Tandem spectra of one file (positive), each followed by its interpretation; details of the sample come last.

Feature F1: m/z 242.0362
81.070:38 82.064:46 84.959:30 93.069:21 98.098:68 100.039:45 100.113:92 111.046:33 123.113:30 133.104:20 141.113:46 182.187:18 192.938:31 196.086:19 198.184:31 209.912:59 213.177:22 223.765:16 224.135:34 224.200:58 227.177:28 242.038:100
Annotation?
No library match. No formula scored well. Retention time: 10.8 min.

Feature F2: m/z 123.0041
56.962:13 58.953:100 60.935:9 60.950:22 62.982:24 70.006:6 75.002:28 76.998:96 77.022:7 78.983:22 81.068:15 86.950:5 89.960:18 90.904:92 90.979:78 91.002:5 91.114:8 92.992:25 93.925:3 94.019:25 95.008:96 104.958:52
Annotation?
Likely inorganic or metal-containing ion. This scan alone may not settle the call. Estimated probability 0.70. Retention time: 10.8 min.

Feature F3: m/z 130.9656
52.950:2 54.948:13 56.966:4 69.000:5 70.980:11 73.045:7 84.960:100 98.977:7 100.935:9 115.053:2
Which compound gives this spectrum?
Likely inorganic or metal-containing ion. Estimated probability 0.80. Retention time: 10.8 min.

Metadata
Species: Mus musculus
Acquired on: 6545 Q-TOF LC/MS
Preparation in this study: BALF extracted with chloroform-methanol-water (1:3:1); LC-MS/MS on Agilent 6545 Q-TOF, Poroshell 120 SB-C18 column (2.1 x 100 mm, 2.7 um), positive electrospray.
This injection: treatment: sham; material: bronchoalveolar lavage fluid; extract: chloroform-methanol-water (1:3:1); latitude and longitude as deposited: 40.00 N, 83.02 W; health: ARDS (acute respiratory distress syndrome)
Data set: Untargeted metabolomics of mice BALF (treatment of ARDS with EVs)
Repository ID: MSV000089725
